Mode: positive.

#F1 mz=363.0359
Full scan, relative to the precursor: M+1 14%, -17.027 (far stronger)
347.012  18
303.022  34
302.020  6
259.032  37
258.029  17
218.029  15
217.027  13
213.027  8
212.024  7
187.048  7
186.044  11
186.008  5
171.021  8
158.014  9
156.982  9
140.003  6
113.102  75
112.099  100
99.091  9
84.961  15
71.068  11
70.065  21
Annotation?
Small ions: 99.091 C5H11N2+, 70.065 C4H8N+. Often a marker: 70.065 (proline immonium); isomers are possible. Retention time: 9.1 min. CE 35.

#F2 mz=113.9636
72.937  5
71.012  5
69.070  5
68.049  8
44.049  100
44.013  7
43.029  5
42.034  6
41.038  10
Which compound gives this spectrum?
No confident match or formula. Retention time: 9.1 min. CE 35.

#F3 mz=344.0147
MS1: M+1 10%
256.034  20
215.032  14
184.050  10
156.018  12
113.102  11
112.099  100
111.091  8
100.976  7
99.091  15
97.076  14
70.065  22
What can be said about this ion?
Small ions: 111.091 C6H11N2+, 99.091 C5H11N2+, 97.076 C5H9N2+, 70.065 C4H8N+. Often a marker: 70.065 (proline immonium); isomers are possible. Retention time: 9.1 min. CE 35.

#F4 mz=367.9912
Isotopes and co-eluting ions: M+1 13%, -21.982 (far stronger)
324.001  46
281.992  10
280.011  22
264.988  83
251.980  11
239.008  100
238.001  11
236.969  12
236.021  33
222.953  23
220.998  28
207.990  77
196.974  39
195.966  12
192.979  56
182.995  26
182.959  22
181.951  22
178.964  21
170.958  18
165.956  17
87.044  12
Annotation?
Reads as iron adduct ion (FeC9H14NO11+). Confidence 0.84. Retention time: 9.1 min. CE 35.

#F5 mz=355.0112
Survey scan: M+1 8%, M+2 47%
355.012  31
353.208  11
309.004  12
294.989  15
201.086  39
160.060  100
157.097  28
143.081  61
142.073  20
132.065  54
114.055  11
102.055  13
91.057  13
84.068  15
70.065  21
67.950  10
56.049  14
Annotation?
Mass differences fit CH2O2 to 309.004, C2H4O2 to 294.989. Small ions: 143.081 C6H11N2O2+, 132.065 C5H10NO3+, 114.055 C5H8NO2+, 102.055 C4H8NO2+, 70.065 C4H8N+, 56.049 C3H6N+. Often a marker: 70.065 (proline immonium); isomers are possible. Tentative formulas, best first: C10H12KN4O6S+ (score 0.08, explains 77%). Retention time: 9.1 min. CE 35.

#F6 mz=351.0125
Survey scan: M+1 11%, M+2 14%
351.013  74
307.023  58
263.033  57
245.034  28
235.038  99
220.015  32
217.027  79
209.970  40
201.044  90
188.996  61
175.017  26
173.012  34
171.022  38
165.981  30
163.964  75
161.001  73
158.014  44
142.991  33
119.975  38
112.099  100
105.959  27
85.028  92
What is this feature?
Small ions: 85.028 C4H5O2+. Retention time: 9.1 min. CE 35.

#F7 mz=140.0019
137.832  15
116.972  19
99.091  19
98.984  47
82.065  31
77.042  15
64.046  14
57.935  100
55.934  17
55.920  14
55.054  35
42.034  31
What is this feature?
Reads as inorganic or metal-containing ion. This scan alone may not settle the call. Confidence 0.78. Retention time: 9.1 min. CE 35.

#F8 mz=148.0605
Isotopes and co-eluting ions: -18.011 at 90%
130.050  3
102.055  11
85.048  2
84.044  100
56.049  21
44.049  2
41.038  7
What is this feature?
Likely glutamic acid, NC(CCC(=O)O)C(=O)O (C5H9NO4, [M+H]+). Likely class: Carboxylic acids and derivatives. Confidence 0.77. Retention time: 9.1 min. CE 35.
Chance of each structure for C5H9NO4 [M+H]+: glutamic acid, NC(CCC(=O)O)C(=O)O: 77%; other: 23%
Peak formulas, by exact mass: 102.055 C4H8NO2+ (loss of CH2O2); 84.044 C4H6NO+ (loss of CH2O2 + H2O); 56.049 C3H6N+ (loss of C2H4O4); 41.038 C3H5+

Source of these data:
Sample origin: Homo sapiens
Instrument: Thermo Orbitrap Fusion Lumos Tribrid
Study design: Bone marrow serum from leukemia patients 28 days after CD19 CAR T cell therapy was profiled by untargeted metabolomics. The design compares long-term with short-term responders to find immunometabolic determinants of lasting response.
Treatment: CD19 CAR T cell therapy
Material: bone marrow serum
Method: HILIC positive
Clinical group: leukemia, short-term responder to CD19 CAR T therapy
Time: day 28 after CAR T infusion
Project: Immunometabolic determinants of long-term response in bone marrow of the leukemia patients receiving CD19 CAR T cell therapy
